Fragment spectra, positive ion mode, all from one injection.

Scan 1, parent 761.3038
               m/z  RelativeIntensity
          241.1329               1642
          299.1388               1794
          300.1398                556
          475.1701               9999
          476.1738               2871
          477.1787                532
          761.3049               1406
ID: Tentatively C=CC1=C(C)C(=Cc2[nH]c(Cc3[nH]c(C=C4NC(=O)C(C)=C4C=C)c(C)c3CCC(=O)O)c(CCC(=O)OC3C(O)OC(C(=O)O)C(O)C3O)c2C)NC1=O or a related isomer (C39H44N4O12, [M+H]+). Class: Tetrapyrroles and derivatives. Estimated probability 0.52. Retention 5.1 min.
Candidates for C39H44N4O12 [M+H]+, with the chance of each: Bilirubin glucuronide, C=CC1=C(C)C(=Cc2[nH]c(Cc3[nH]c(C=C4NC(=O)C(C)=C4C=C)c(C)c3CCC(=O)O)c(CCC(=O)OC3OC(C(=O)O)C(O)C(O)C3O)c2C)NC1=O: 0.22; mono(glucosyluronic acid)bilirubin, C=CC1=C(C)C(=Cc2[nH]c(Cc3[nH]c(C=C4NC(=O)C(C)=C4C=C)c(C)c3CCC(=O)OC3OC(C(=O)O)C(O)C(O)C3O)c(CCC(=O)O)c2C)NC1=O: 0.13; C=CC1=C(C)C(=Cc2[nH]c(Cc3[nH]c(C=C4NC(=O)C(C)=C4C=C)c(C)c3CCC(=O)O)c(CCC(=O)OC3C(O)OC(C(=O)O)C(O)C3O)c2C)NC1=O: 0.12; C=CC1=C(C)C(=Cc2[nH]c(Cc3[nH]c(C=C4NC(=O)C(C)=C4C=C)c(C)c3CCC(=O)OC3C(O)C(O)OC(C(=O)O)C3O)c(CCC(=O)O)c2C)NC1=O: 0.04; C=CC1=C(C)C(=Cc2[nH]c(Cc3[nH]c(C=C4NC(=O)C(C)=C4C=C)c(C)c3CCC(=O)O)c(CCC(=O)OC3C(O)C(O)OC(C(=O)O)C3O)c2C)NC1=O: 0.03; not listed: 0.46
Fragment ions: 241.1329 = C15H17N2O+; 299.1388 = C17H19N2O3+; 475.1701 = C23H27N2O9+; 761.3049 = C39H45N4O12+ precursor

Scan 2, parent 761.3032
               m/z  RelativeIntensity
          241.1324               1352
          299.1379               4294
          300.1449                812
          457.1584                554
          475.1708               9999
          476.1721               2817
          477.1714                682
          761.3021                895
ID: Tentatively C=CC1=C(C)C(=Cc2[nH]c(Cc3[nH]c(C=C4NC(=O)C(C)=C4C=C)c(C)c3CCC(=O)O)c(CCC(=O)OC3C(O)OC(C(=O)O)C(O)C3O)c2C)NC1=O or a related isomer (C39H44N4O12, [M+H]+). Class: Tetrapyrroles and derivatives. Estimated probability 0.52. Retention 5.1 min.
Candidates for C39H44N4O12 [M+H]+, with the chance of each: Bilirubin glucuronide, C=CC1=C(C)C(=Cc2[nH]c(Cc3[nH]c(C=C4NC(=O)C(C)=C4C=C)c(C)c3CCC(=O)O)c(CCC(=O)OC3OC(C(=O)O)C(O)C(O)C3O)c2C)NC1=O: 0.22; mono(glucosyluronic acid)bilirubin, C=CC1=C(C)C(=Cc2[nH]c(Cc3[nH]c(C=C4NC(=O)C(C)=C4C=C)c(C)c3CCC(=O)OC3OC(C(=O)O)C(O)C(O)C3O)c(CCC(=O)O)c2C)NC1=O: 0.13; C=CC1=C(C)C(=Cc2[nH]c(Cc3[nH]c(C=C4NC(=O)C(C)=C4C=C)c(C)c3CCC(=O)O)c(CCC(=O)OC3C(O)OC(C(=O)O)C(O)C3O)c2C)NC1=O: 0.12; C=CC1=C(C)C(=Cc2[nH]c(Cc3[nH]c(C=C4NC(=O)C(C)=C4C=C)c(C)c3CCC(=O)OC3C(O)C(O)OC(C(=O)O)C3O)c(CCC(=O)O)c2C)NC1=O: 0.04; C=CC1=C(C)C(=Cc2[nH]c(Cc3[nH]c(C=C4NC(=O)C(C)=C4C=C)c(C)c3CCC(=O)O)c(CCC(=O)OC3C(O)C(O)OC(C(=O)O)C3O)c2C)NC1=O: 0.03; not listed: 0.46
Fragment ions: 241.1324 = C15H17N2O+; 299.1379 = C17H19N2O3+; 300.1449 = C14H22NO6+; 475.1708 = C23H27N2O9+; 761.3021 = C39H45N4O12+ precursor

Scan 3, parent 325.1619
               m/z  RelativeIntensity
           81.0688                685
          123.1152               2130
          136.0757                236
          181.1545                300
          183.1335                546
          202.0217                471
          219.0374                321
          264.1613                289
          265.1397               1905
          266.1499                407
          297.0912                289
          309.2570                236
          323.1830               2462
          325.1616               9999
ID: Tentative composition C15H26NaO6+. A better scan would help confirm this. Retention 5.1 min.

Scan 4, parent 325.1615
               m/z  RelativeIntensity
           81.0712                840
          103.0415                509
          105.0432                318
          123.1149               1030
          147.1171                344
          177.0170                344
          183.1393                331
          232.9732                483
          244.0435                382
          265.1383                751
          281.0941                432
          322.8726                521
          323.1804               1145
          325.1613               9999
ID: Tentative composition C15H26NaO6+. A better scan would help confirm this. Retention 5.1 min.

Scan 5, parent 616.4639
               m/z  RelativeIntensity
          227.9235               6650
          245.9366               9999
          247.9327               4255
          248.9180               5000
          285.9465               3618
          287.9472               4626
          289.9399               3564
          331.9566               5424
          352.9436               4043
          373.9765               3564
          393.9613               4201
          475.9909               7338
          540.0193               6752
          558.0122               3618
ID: Tentative composition C30H66NO11+. A better scan would help confirm this. Some main peaks are unassigned, so the spectrum may be mixed. Retention 5.1 min.

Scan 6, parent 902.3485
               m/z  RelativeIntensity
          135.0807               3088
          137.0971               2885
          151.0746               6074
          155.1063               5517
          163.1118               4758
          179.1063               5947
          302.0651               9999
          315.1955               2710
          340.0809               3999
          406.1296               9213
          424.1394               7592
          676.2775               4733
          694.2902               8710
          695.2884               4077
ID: Ion C44H56NO19+, likely [M+H]+ of C44H55NO19; structure open. Class: Naphthofurans. Estimated probability 0.89. Retention 5.1 min.
Fragment ions: 135.0807 = C9H11O+; 151.0746 = C9H11O2+; 155.1063 = C9H15O2+; 163.1118 = C11H15O+; 179.1063 = C11H15O2+; 302.0651 = C15H12NO6+; 315.1955 = C20H27O3+; 340.0809 = C18H14NO6+; 406.1296 = C23H20NO6+; 424.1394 = C23H22NO7+; 694.2902 = C30H48NO17+; 695.2884 = C34H47O15+

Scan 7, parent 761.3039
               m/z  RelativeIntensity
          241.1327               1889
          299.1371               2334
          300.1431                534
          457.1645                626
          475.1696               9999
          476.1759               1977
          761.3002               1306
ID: Tentatively C=CC1=C(C)C(=Cc2[nH]c(Cc3[nH]c(C=C4NC(=O)C(C)=C4C=C)c(C)c3CCC(=O)O)c(CCC(=O)OC3C(O)OC(C(=O)O)C(O)C3O)c2C)NC1=O or a related isomer (C39H44N4O12, [M+H]+). Class: Tetrapyrroles and derivatives. Estimated probability 0.52. Retention 5.2 min.
Candidates for C39H44N4O12 [M+H]+, with the chance of each: Bilirubin glucuronide, C=CC1=C(C)C(=Cc2[nH]c(Cc3[nH]c(C=C4NC(=O)C(C)=C4C=C)c(C)c3CCC(=O)O)c(CCC(=O)OC3OC(C(=O)O)C(O)C(O)C3O)c2C)NC1=O: 0.22; mono(glucosyluronic acid)bilirubin, C=CC1=C(C)C(=Cc2[nH]c(Cc3[nH]c(C=C4NC(=O)C(C)=C4C=C)c(C)c3CCC(=O)OC3OC(C(=O)O)C(O)C(O)C3O)c(CCC(=O)O)c2C)NC1=O: 0.13; C=CC1=C(C)C(=Cc2[nH]c(Cc3[nH]c(C=C4NC(=O)C(C)=C4C=C)c(C)c3CCC(=O)O)c(CCC(=O)OC3C(O)OC(C(=O)O)C(O)C3O)c2C)NC1=O: 0.12; C=CC1=C(C)C(=Cc2[nH]c(Cc3[nH]c(C=C4NC(=O)C(C)=C4C=C)c(C)c3CCC(=O)OC3C(O)C(O)OC(C(=O)O)C3O)c(CCC(=O)O)c2C)NC1=O: 0.04; C=CC1=C(C)C(=Cc2[nH]c(Cc3[nH]c(C=C4NC(=O)C(C)=C4C=C)c(C)c3CCC(=O)O)c(CCC(=O)OC3C(O)C(O)OC(C(=O)O)C3O)c2C)NC1=O: 0.03; not listed: 0.46
Fragment ions: 241.1327 = C15H17N2O+; 299.1371 = C17H19N2O3+; 457.1645 = C28H25O6+; 475.1696 = C23H27N2O9+; 761.3002 = C39H45N4O12+ precursor

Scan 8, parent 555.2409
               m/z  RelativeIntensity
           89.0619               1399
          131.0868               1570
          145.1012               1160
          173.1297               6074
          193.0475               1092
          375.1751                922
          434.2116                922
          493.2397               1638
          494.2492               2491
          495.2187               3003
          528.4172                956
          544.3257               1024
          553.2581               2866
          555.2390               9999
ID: Tentative composition C25H40NaO12+. A better scan would help confirm this. Estimated probability 0.79. Retention 5.2 min.
Fragment ions: 145.1012 = C11H13+; 193.0475 = C8H10NaO4+; 375.1751 = C19H28NaO6+ loss of C6H12O6; 493.2397 = C24H38NaO9+ loss of CH2O3; 494.2492 = C24H39NaO9+•; 495.2187 = C23H36NaO10+ loss of C2H4O2; 555.2390 = C25H40NaO12+ precursor

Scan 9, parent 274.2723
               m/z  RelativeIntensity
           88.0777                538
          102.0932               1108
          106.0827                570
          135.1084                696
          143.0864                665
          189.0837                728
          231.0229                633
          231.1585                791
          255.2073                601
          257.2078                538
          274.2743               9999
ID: Tentative composition C16H36NO2+. A better scan would help confirm this. Retention 5.2 min.

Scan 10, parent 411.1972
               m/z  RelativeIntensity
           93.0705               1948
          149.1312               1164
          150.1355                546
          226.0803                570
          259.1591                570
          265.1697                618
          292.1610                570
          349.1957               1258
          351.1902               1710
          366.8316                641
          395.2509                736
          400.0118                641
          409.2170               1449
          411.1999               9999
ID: Tentative composition C19H32NaO8+. A better scan would help confirm this. Retention 5.2 min.

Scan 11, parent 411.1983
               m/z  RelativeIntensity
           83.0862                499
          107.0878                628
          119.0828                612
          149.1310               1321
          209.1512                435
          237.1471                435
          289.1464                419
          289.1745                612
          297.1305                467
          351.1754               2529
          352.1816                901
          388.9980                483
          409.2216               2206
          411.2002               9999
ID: Tentative composition C19H32NaO8+. Retention 5.3 min.

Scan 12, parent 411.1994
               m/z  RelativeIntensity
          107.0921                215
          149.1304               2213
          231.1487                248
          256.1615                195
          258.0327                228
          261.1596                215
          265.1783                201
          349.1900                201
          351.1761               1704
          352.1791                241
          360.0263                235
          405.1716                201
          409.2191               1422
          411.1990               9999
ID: Tentative composition C19H32NaO8+. Estimated probability 0.80. Retention 5.3 min.
Fragment ions: 351.1761 = C17H28NaO6+ loss of C2H4O2; 411.1990 = C19H32NaO8+ precursor

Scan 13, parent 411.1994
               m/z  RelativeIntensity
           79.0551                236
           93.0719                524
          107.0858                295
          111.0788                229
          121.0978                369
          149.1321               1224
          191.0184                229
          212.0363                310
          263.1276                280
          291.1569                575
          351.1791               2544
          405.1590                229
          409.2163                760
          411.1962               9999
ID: Tentative composition C19H32NaO8+. A better scan would help confirm this. Estimated probability 0.89. Retention 5.3 min.
Fragment ions: 107.0858 = C8H11+; 149.1321 = C11H17+; 191.0184 = C6H7O7+; 411.1962 = C19H32NaO8+ precursor

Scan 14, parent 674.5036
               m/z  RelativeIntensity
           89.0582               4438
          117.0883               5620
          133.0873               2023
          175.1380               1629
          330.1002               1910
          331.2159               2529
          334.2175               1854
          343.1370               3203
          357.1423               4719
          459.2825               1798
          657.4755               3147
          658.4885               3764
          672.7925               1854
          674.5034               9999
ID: Tentative composition C33H72NO12+. A better scan would help confirm this. Retention 5.3 min.

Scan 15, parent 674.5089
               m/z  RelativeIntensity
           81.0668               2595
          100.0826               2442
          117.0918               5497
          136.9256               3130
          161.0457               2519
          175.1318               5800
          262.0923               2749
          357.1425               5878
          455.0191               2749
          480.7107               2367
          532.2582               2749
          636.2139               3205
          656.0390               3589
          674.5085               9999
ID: Tentative composition C33H72NO12+. A better scan would help confirm this. Some main peaks are unassigned, so the spectrum may be mixed. Retention 5.4 min.

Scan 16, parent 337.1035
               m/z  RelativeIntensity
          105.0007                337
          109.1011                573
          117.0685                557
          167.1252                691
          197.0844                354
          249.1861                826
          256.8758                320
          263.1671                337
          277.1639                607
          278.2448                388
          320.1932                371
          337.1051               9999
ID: Tentative composition C18H18NaO5+. A better scan would help confirm this. Retention 5.5 min.

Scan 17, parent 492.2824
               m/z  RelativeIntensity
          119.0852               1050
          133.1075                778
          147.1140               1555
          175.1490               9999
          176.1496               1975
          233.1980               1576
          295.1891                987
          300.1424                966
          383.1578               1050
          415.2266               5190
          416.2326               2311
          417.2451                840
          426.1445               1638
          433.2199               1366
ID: Composition C23H42NO10+; not identified further. A better scan would help confirm this. Some main peaks are unassigned, so the spectrum may be mixed. Retention 5.5 min.

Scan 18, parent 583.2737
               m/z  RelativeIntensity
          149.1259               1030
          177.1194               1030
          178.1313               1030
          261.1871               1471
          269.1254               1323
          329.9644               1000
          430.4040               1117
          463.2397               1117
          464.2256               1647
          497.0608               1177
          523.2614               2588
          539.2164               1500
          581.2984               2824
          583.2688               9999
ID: Tentative composition C27H44NaO12+. A better scan would help confirm this. Retention 5.6 min.

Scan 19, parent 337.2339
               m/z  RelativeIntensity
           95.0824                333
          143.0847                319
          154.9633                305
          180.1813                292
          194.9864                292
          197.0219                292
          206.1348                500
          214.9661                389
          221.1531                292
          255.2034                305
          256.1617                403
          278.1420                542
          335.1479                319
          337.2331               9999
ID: Tentative composition C18H34NaO4+. This ion alone may not settle the call. Retention 5.6 min.

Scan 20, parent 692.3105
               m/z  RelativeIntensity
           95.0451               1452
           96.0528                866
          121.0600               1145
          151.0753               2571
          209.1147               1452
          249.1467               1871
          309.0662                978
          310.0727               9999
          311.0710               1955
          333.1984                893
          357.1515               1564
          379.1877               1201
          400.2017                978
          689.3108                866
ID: No confident formula. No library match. Retention 5.6 min.

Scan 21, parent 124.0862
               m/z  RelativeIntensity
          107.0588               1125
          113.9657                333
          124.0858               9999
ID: Composition C6H10N3+; not identified further. A better scan would help confirm this. Retention 5.6 min.

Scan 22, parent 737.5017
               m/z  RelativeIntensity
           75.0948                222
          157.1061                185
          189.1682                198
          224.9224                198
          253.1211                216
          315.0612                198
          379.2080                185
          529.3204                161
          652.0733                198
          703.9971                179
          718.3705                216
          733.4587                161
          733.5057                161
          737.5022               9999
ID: Composition C36H74NaO13+; not identified further. This ion alone may not settle the call. Retention 5.6 min.

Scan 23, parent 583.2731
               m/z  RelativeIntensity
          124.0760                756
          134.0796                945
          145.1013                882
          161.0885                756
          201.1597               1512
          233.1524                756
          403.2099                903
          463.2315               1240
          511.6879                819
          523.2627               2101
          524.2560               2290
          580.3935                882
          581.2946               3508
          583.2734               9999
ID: Tentative composition C27H44NaO12+. A better scan would help confirm this. Retention 5.6 min.

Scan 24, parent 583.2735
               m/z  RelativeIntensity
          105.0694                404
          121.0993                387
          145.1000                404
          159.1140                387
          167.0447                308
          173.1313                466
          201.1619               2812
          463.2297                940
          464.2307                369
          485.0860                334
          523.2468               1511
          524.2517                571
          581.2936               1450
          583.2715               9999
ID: Tentative composition C27H44NaO12+. Estimated probability 0.66. Retention 5.7 min.
Fragment ions: 105.0694 = C8H9+; 145.1000 = C11H13+; 173.1313 = C13H17+; 583.2715 = C27H44NaO12+ precursor

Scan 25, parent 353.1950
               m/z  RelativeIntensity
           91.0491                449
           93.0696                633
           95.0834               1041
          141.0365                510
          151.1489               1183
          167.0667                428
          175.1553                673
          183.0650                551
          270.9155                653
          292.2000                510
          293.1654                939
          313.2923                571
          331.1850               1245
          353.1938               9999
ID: Tentative composition C17H30NaO6+. A better scan would help confirm this. Retention 5.7 min.

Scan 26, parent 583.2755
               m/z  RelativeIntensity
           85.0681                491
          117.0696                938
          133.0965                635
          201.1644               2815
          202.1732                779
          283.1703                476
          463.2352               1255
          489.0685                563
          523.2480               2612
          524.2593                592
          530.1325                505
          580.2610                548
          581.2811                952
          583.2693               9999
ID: Tentative composition C27H44NaO12+. A better scan would help confirm this. Retention 5.7 min.

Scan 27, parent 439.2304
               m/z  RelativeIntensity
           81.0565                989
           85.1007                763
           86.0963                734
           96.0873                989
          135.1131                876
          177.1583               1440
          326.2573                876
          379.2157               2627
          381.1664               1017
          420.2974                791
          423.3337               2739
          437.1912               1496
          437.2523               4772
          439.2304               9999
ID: By mass alone: 86.0963 C5H12N+, 85.1007 C6H13+. No confident formula. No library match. Retention 5.7 min.

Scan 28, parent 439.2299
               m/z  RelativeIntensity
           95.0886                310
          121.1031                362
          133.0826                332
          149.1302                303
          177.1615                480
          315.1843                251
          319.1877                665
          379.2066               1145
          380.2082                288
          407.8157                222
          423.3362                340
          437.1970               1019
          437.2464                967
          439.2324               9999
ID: Tentative composition C21H36NaO8+. Retention 5.8 min.

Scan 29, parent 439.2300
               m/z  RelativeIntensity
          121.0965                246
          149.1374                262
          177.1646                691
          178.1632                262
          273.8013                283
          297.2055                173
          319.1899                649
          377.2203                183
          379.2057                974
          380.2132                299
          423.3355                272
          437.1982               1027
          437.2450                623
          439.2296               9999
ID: Tentative composition C21H36NaO8+. Retention 5.8 min.

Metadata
Source: Homo sapiens
Acquired on: maXis impact HD
Sample: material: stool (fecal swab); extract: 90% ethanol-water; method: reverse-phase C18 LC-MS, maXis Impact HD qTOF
Data set: American Gut Phase 1 - Metabolomics
